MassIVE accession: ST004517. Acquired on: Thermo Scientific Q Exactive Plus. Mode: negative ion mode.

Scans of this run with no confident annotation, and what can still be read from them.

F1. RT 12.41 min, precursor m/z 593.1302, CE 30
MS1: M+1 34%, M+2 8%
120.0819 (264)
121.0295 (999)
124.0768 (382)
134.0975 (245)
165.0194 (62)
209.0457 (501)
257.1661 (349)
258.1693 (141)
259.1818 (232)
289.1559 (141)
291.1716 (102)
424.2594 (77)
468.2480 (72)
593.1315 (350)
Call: Ion formula C30H25O13-; adduct and structure open. This scan alone may not settle the call.

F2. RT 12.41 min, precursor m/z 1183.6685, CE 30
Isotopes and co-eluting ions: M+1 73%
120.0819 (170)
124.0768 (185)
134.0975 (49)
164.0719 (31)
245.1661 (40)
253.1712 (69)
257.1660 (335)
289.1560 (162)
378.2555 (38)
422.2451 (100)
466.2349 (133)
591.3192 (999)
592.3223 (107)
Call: Unassigned.

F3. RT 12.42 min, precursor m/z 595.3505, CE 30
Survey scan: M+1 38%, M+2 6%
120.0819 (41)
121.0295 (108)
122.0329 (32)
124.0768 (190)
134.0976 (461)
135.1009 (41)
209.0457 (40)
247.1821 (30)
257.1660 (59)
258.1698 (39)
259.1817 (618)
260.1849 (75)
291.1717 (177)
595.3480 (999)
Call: Likely Stercobilinogen, CCC1C(=O)NC(Cc2[nH]c(Cc3[nH]c(CC4NC(=O)C(C)C4CC)c(C)c3CCC(=O)O)c(CCC(=O)O)c2C)C1C (C33H48N4O6, [M-H]-). Likely class: Tetrapyrroles and derivatives.
Structure candidates for C33H48N4O6 [M-H]-, most likely first: Stercobilinogen, CCC1C(=O)NC(Cc2[nH]c(Cc3[nH]c(CC4NC(=O)C(C)C4CC)c(C)c3CCC(=O)O)c(CCC(=O)O)c2C)C1C, p=0.71; other, p=0.29

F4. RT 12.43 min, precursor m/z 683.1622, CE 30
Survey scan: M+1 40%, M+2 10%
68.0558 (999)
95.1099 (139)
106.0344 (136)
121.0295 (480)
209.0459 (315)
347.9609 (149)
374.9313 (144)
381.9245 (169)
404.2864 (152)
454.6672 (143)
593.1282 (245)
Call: Tentative composition C33H31O16-. Much of the strong signal is not assigned to this ion.

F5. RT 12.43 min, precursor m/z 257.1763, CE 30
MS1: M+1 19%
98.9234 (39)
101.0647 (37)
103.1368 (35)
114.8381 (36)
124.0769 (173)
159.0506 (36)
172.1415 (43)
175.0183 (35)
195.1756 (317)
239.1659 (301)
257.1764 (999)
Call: Neutral losses: H2O to 239.1659. Likely formula C14H26O4 ([M-H]-, ion C14H25O4-). This scan alone may not settle the call.

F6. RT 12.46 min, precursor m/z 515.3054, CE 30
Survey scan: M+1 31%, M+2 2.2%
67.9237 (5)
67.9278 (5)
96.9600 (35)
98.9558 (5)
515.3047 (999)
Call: Tentative composition C27H47O7S-. Likely class: Steroids and steroid derivatives.
Structure candidates for C27H48O7S [M-H]-, most likely first: CC(CO)CCCC(C)C1CCC2C3C(O)CC4C(O)C(OS(=O)(=O)O)CCC4(C)C3CCC12C, p=0.28; CC(C)C(CCC(C)C1CC(O)C2C3CC(O)C4CC(O)CCC4(C)C3CCC12C)OS(=O)(=O)O, p=0.03; CC(CCCC(C)C1CCC2C3C(O)CC4C(O)C(O)CCC4(C)C3CCC12C)COS(=O)(=O)O, p=0.03; other, p=0.66

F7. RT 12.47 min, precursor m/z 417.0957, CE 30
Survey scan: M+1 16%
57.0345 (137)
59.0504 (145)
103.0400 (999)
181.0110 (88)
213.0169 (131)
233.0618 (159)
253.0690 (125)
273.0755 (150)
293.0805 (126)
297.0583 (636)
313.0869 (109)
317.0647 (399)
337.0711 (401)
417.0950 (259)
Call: No confident match or formula.

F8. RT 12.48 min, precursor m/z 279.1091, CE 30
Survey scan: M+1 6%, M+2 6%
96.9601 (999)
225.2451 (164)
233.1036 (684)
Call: Neutral losses: CH2O2 to 233.1036. Ion formula C11H19O8-; adduct and structure open. This scan alone may not settle the call.

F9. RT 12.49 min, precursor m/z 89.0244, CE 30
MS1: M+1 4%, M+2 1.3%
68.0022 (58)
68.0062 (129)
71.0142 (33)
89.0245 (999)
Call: Neutral losses: H2O to 71.0142. Likely formula C3H6O3 ([M-H]-, ion C3H5O3-).

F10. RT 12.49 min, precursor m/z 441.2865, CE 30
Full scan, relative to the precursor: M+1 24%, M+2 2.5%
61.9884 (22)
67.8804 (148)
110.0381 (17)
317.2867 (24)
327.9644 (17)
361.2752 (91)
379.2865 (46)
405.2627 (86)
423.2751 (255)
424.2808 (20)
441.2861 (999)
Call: Neutral losses: H2O to 423.2751. Tentative composition C24H41O7-.
Structure candidates for C24H42O7 [M-H]-, most likely first: 5-oxohenicosane-1,3,21-tricarboxylic acid, O=C(O)CCCCCCCCCCCCCCCCC(=O)CC(CCC(=O)O)C(=O)O, p=0.16; other, p=0.84

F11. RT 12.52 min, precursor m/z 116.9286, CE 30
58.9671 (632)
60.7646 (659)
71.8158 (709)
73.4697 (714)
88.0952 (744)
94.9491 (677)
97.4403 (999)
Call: Likely inorganic or metal-containing ion. This scan alone may not settle the call.

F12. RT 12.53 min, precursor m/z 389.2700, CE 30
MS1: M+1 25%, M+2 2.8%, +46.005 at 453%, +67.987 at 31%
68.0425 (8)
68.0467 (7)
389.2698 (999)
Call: Tentative composition C24H37O4-. This ion alone may not settle the call.

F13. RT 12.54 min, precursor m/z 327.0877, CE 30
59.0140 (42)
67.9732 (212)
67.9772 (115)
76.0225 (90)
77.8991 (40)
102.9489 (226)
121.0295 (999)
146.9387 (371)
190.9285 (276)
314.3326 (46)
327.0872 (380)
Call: Tentative composition C18H15O6-. May be an in-source fragment. The spectrum may be mixed.

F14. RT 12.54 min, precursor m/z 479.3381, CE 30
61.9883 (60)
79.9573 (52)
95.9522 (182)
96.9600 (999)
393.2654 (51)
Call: Tentative composition C28H47O6-. The spectrum may be mixed.

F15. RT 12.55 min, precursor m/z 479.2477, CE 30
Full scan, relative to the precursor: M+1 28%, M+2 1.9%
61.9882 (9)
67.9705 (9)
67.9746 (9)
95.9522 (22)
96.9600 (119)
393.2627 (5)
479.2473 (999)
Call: Likely formula C26H40O6S ([M-H]-, ion C26H39O6S-).

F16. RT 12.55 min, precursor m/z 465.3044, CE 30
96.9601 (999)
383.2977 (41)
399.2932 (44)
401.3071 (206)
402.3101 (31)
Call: Tentatively cholesterol sulfate, CC(C)CCCC(C)C1CCC2C3CC=C4CC(OS(=O)(=O)O)CCC4(C)C3CCC12C or a related isomer (C27H46O4S, [M-H]-). Likely class: Steroids and steroid derivatives. The spectrum may be mixed.
Structure candidates for C27H46O4S [M-H]-, most likely first: cholesterol sulfate, CC(C)CCCC(C)C1CCC2C3CC=C4CC(OS(=O)(=O)O)CCC4(C)C3CCC12C, p=0.30; CC(CCC(C)(C)C)C1CCC2C3CC=C4CC(OS(=O)(=O)O)CCC4(C)C3CCC12C, p=0.04; other, p=0.66

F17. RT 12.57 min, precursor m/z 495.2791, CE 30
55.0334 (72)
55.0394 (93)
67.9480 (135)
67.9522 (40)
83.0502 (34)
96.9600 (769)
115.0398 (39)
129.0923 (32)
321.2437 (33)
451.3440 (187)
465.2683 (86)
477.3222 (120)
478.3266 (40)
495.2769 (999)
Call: Tentative composition C27H43O6S-. This ion alone may not settle the call. The spectrum may be mixed.

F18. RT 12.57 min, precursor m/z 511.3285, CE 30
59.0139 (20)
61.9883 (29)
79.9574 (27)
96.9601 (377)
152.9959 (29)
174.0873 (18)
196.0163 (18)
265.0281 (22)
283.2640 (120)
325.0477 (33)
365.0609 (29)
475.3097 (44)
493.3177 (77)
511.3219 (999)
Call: Unknown. The spectrum may be mixed.

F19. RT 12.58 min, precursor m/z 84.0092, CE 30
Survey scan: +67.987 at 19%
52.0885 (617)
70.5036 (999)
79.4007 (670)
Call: Tentative composition C3H2NO2-. This scan alone may not settle the call. Much of the strong signal is not assigned to this ion.

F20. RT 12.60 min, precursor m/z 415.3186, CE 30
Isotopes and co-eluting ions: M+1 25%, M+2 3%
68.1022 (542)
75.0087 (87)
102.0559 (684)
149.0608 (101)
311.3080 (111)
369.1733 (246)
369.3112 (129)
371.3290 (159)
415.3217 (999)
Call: Neutral losses: CO2 to 371.3290.

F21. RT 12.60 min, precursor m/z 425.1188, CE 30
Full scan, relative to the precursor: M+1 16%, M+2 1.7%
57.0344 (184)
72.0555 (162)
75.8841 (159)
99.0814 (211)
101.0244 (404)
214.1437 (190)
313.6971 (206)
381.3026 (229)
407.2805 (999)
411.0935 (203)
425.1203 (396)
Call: No confident match or formula.

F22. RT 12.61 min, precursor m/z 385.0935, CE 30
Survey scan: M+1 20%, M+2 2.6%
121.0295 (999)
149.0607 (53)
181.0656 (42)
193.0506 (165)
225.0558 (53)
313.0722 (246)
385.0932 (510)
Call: Fragments: 313.0722 C17H13O6-, 225.0558 C14H9O3-, 193.0506 C10H9O4-, 181.0656 C13H9O-, 149.0607 C9H9O2-, 121.0295 C7H5O2-. Likely formula C20H18O8 ([M-H]-, ion C20H17O8-).

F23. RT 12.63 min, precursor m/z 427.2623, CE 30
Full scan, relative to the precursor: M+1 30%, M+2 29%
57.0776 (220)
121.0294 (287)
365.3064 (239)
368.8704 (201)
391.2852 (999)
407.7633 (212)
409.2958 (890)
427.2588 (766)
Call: Neutral losses: HCl to 391.2852. Tentatively ChenoDeoxyCholic acid, CC(CCC(=O)O)C1CCC2C3C(O)CC4CC(O)CCC4(C)C3CCC12C (C24H40O4, [M+Cl]-).

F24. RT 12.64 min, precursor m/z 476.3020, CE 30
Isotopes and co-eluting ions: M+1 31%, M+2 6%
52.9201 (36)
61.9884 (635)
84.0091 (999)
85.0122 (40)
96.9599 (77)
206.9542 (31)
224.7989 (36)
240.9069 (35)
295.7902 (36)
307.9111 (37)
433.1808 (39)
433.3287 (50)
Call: Tentative composition C27H42NO6-. This ion alone may not settle the call.

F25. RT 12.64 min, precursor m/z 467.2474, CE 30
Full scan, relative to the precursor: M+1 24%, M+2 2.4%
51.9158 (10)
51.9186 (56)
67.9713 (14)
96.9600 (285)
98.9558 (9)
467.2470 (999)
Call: Likely formula C25H40O6S ([M-H]-, ion C25H39O6S-).
Structure candidates for C25H40O6S [M-H]-, most likely first: halisulfate 9, CC1CCC2C(=CCCC2(C)C)C1(C)CCC(CCCC1=CC(=O)OC1)COS(=O)(=O)O, p=0.43; CC1CCC2C(=CCCC2(C)C)C1(C)CCC(CCCC1=CCOC1=O)COS(=O)(=O)O, p=0.06; other, p=0.51

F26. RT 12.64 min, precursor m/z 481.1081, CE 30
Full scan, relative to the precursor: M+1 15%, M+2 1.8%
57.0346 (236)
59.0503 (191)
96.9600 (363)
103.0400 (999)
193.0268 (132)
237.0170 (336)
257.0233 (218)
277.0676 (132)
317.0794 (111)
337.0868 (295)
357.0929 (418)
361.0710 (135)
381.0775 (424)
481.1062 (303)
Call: Unassigned.

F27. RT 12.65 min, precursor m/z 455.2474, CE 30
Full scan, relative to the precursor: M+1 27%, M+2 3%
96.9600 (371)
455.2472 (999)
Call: [M-H]- of C24H40O6S; probably SLCA - Sulfolithocholic acid, CC(CCC(=O)O)C1CCC2C3CCC4CC(OS(=O)(=O)O)CCC4(C)C3CCC12C or a near isomer. Likely class: Steroids and steroid derivatives.
Structure candidates for C24H40O6S [M-H]-, most likely first: SLCA - Sulfolithocholic acid, CC(CCC(=O)O)C1CCC2C3CCC4CC(OS(=O)(=O)O)CCC4(C)C3CCC12C, p=0.42; other, p=0.58

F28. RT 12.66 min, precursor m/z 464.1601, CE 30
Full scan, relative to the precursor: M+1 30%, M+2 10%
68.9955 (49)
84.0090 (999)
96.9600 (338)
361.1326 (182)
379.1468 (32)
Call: Tentative formulas, best first: C19H30NO10S- 0.53. If right, neutral C19H31NO10S, [M-H]-. Under C19H30NO10S-: fragment formulas: 96.9600 HO4S-, 84.0090 C3H2NO2-.

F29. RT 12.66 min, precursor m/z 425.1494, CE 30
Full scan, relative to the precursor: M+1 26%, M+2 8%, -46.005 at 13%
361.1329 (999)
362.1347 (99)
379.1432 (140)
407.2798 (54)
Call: Neutral losses: CH2O2 to 379.1432, CH2O2 + H2O to 361.1329. Tentative formulas, best first: C18H25N4O6S- 0.10.
